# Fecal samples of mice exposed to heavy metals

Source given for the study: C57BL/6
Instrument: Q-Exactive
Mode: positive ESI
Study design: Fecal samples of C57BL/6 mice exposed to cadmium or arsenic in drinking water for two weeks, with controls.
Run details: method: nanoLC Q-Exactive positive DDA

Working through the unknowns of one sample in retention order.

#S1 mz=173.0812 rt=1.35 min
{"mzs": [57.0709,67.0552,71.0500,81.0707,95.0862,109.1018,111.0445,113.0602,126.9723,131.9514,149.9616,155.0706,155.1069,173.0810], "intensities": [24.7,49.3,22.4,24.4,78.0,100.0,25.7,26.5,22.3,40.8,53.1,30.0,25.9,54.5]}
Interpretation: Composition C8H13O4+; not identified further. Possibly formed in the source. (p = 0.99).
Assigned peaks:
  57.0709: C4H9+
  67.0552: C5H7+
  71.0500: C4H7O+
  81.0707: C6H9+
  95.0862: C7H11+
  111.0445: C6H7O2+
  113.0602: C6H9O2+
  155.0706: C8H11O3+
  173.0810: C8H13O4+ (precursor)

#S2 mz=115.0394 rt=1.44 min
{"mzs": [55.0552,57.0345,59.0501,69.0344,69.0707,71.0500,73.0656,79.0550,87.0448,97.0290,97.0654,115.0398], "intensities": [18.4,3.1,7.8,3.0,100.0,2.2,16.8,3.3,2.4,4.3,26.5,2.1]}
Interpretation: Ion formula probably C5H7O3+. This spectrum alone may not be enough to confirm it. Much of the strong signal is not assigned to this ion.

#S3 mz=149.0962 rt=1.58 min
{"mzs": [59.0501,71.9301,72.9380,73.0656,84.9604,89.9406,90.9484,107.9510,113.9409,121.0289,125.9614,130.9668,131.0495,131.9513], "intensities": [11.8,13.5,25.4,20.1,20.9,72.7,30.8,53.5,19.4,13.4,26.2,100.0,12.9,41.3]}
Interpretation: Ion formula probably C10H13O+. Another ion of the same compound would help confirm this. Much of the strong signal is not assigned to this ion.

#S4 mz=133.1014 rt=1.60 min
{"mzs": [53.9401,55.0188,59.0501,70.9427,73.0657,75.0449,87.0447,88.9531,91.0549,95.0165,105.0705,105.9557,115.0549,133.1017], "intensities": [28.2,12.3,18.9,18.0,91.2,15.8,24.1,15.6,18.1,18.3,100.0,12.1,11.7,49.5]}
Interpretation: Composition C10H13+; not identified further. Much of the strong signal is not assigned to this ion.

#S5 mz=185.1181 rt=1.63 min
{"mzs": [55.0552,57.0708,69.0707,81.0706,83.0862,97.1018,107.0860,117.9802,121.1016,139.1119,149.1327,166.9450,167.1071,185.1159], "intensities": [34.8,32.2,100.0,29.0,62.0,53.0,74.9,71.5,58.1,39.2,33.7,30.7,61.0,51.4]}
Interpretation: Precursor loses H2O to 167.1071, CH2O2 to 139.1119, CH2O2 + H2O to 121.1016. By mass alone: 121.1016 C9H13+, 107.0860 C8H11+, 97.1018 C7H13+, 83.0862 C6H11+, 81.0706 C6H9+, 69.0707 C5H9+, 57.0708 C4H9+, 55.0552 C4H7+.

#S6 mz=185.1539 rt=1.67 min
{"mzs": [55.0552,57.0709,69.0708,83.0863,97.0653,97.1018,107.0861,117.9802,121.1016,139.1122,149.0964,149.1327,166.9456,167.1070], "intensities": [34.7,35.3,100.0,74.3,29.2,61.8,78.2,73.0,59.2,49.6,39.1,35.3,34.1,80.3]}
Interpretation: Tentatively delta-Undecalactone, CCCCCCC1CCCC(=O)O1 or a related isomer (C11H20O2, [M+H]+). (p = 0.60).
Assigned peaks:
  55.0552: C4H7+
  57.0709: C4H9+
  69.0708: C5H9+
  83.0863: C6H11+
  97.0653: C6H9O+
  97.1018: C7H13+
  107.0861: C8H11+
  121.1016: C9H13+
  139.1122: C9H15O+
  149.1327: C11H17+
Ranked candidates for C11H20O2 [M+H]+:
  delta-Undecalactone, CCCCCCC1CCCC(=O)O1: 0.16
  CCCCCCC1(C)CCC(=O)O1: 0.04
  other: 0.80

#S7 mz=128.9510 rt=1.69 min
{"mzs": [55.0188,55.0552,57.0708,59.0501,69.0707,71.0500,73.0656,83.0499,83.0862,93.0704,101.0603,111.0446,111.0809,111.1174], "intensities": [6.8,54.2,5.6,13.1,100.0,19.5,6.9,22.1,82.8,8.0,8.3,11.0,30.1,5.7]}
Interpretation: Ion formula probably C2H3Cl2O2+. This spectrum alone may not be enough to confirm it. Much of the strong signal is not assigned to this ion.

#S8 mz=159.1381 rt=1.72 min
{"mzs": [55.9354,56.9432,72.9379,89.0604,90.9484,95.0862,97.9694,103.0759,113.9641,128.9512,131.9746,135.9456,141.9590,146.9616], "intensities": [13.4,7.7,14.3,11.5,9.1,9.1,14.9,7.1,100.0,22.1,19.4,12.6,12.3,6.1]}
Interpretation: C9H19O2+; most likely C9H18O2 as [M+H]+. No structure assigned. Much of the strong signal is not assigned to this ion.

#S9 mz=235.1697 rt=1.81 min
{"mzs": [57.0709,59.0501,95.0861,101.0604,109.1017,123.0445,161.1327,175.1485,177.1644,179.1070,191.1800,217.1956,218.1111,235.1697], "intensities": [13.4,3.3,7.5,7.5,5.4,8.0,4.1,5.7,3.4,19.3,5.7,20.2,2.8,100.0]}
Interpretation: C15H23O2+; most likely C15H22O2 as [M+H]+. No structure assigned. (p = 0.95).
Assigned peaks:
  57.0709: C4H9+
  59.0501: C3H7O+
  95.0861: C7H11+
  101.0604: C5H9O2+
  109.1017: C8H13+
  123.0445: C7H7O2+
  161.1327: C12H17+
  175.1485: C13H19+
  177.1644: C13H21+
  179.1070: C11H15O2+
  191.1800: C14H23+
  235.1697: C15H23O2+ (precursor)

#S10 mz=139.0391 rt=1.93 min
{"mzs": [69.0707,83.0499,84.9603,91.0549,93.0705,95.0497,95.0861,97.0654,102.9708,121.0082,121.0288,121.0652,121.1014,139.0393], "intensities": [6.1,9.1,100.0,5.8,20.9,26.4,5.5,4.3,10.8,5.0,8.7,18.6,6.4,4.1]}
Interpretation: C7H7O3+; most likely C7H6O3 as [M+H]+. No structure assigned. Much of the strong signal is not assigned to this ion.

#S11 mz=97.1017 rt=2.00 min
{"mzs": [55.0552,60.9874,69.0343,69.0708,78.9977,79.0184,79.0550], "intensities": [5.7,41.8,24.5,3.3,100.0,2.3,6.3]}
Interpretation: Ion formula probably C7H13+. Another ion of the same compound would help confirm this.

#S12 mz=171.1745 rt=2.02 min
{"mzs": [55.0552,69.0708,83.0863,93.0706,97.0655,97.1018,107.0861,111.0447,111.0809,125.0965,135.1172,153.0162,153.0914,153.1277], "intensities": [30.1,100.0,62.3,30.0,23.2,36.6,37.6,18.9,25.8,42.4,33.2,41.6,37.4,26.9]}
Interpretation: C11H23O+; most likely C11H22O as [M+H]+. No structure assigned.

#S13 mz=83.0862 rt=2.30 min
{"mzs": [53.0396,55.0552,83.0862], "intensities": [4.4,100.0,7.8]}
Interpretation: Ion formula probably C6H11+. (p = 0.86).
Assigned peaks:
  53.0396: C4H5+
  55.0552: C4H7+
  83.0862: C6H11+ (precursor)

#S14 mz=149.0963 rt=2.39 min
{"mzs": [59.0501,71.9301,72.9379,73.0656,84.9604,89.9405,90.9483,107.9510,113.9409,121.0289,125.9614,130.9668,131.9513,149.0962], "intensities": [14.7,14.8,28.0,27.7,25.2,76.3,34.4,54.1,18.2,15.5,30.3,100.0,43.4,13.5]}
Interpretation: Ion formula probably C10H13O+. Another ion of the same compound would help confirm this. Much of the strong signal is not assigned to this ion.

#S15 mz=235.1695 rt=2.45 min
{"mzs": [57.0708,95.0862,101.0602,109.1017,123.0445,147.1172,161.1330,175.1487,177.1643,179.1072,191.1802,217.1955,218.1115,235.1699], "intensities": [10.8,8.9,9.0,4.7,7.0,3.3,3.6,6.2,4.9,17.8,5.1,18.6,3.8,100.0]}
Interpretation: C15H23O2+; most likely C15H22O2 as [M+H]+. No structure assigned. (p = 0.95).
Assigned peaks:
  57.0708: C4H9+
  95.0862: C7H11+
  101.0602: C5H9O2+
  109.1017: C8H13+
  123.0445: C7H7O2+
  147.1172: C11H15+
  161.1330: C12H17+
  175.1487: C13H19+
  177.1643: C13H21+
  179.1072: C11H15O2+
  191.1802: C14H23+
  235.1699: C15H23O2+ (precursor)

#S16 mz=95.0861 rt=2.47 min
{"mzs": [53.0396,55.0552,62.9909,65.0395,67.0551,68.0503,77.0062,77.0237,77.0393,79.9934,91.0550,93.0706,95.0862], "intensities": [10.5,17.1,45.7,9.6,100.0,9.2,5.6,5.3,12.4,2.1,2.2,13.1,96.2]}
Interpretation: Ion formula probably C7H11+. This spectrum alone may not be enough to confirm it. (p = 0.53).
Assigned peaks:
  53.0396: C4H5+
  55.0552: C4H7+
  65.0395: C5H5+
  67.0551: C5H7+
  95.0862: C7H11+ (precursor)

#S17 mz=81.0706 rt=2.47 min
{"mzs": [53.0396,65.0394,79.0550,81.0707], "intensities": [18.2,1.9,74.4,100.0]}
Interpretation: Composition C6H9+; not identified further.

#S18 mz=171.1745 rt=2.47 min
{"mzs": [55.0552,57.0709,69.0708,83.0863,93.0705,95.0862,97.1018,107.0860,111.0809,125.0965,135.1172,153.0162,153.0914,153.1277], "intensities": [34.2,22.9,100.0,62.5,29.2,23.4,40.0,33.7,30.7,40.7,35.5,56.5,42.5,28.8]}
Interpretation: C11H23O+; most likely C11H22O as [M+H]+. No structure assigned.

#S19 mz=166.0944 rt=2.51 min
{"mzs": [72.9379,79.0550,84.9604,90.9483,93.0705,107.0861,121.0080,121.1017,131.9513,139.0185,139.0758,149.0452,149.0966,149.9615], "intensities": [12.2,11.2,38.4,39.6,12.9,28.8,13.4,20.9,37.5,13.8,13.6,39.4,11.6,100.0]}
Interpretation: Unassigned.

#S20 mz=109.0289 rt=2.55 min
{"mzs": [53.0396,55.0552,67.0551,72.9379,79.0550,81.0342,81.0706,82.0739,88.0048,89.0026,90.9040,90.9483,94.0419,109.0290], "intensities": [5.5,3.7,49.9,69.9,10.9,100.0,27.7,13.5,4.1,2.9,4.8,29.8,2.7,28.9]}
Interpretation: Composition C6H5O2+; not identified further.

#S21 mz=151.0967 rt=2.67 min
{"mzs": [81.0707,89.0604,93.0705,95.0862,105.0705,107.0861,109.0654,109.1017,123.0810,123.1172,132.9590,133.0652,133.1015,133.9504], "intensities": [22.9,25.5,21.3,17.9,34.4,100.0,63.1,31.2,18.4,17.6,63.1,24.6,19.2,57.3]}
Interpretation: Ion formula probably C6H15O4+. Much of the strong signal is not assigned to this ion.

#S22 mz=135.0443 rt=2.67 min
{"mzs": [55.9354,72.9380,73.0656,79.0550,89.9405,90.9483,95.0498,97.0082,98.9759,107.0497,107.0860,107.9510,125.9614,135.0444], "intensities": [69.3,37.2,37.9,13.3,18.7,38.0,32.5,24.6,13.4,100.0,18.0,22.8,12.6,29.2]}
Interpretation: Composition C8H7O2+; not identified further. Much of the strong signal is not assigned to this ion.

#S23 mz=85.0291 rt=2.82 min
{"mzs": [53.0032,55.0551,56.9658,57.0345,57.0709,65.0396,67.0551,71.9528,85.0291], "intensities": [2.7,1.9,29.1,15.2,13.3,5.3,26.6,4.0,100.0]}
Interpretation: C4H5O2+; most likely C4H4O2 as [M+H]+. No structure assigned.

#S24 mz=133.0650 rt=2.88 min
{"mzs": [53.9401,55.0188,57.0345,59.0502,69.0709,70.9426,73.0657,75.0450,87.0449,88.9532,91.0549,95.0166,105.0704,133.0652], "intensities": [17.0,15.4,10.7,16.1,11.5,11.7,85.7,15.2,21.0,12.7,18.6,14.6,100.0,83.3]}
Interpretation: Composition C9H9O+; not identified further.

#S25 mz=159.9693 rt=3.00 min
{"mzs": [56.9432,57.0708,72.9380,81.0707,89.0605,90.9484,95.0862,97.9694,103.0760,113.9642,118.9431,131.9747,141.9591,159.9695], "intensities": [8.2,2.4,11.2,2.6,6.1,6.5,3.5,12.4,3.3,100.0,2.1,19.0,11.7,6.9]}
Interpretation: Likely inorganic or metal-containing ion. (p = 0.80)

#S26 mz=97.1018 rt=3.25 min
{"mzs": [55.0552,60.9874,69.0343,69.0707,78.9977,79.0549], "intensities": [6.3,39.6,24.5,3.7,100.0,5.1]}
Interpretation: Ion formula probably C7H13+. Another ion of the same compound would help confirm this.

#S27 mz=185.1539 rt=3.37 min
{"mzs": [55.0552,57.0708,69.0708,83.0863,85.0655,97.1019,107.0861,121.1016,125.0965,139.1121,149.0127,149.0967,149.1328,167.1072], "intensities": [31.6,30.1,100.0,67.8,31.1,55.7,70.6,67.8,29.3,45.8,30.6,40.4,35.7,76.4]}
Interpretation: Tentatively delta-Undecalactone, CCCCCCC1CCCC(=O)O1 or a related isomer (C11H20O2, [M+H]+). (p = 0.60).
Assigned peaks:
  55.0552: C4H7+
  57.0708: C4H9+
  69.0708: C5H9+
  83.0863: C6H11+
  85.0655: C5H9O+
  97.1019: C7H13+
  107.0861: C8H11+
  121.1016: C9H13+
  125.0965: C8H13O+
  139.1121: C9H15O+
  149.1328: C11H17+
Ranked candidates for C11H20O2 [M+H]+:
  delta-Undecalactone, CCCCCCC1CCCC(=O)O1: 0.16
  CCCCCCC1(C)CCC(=O)O1: 0.04
  other: 0.80

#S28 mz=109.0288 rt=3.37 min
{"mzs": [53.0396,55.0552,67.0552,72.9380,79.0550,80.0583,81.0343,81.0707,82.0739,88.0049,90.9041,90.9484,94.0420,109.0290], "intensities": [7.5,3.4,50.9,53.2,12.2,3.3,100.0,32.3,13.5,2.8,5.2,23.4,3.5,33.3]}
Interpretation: Composition C6H5O2+; not identified further.

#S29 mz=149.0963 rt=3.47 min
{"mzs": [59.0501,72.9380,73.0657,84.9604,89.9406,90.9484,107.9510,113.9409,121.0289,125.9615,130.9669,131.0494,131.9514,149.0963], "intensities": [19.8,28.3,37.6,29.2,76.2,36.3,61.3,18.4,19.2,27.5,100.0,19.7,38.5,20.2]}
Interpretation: Ion formula probably C10H13O+. Another ion of the same compound would help confirm this. Much of the strong signal is not assigned to this ion.
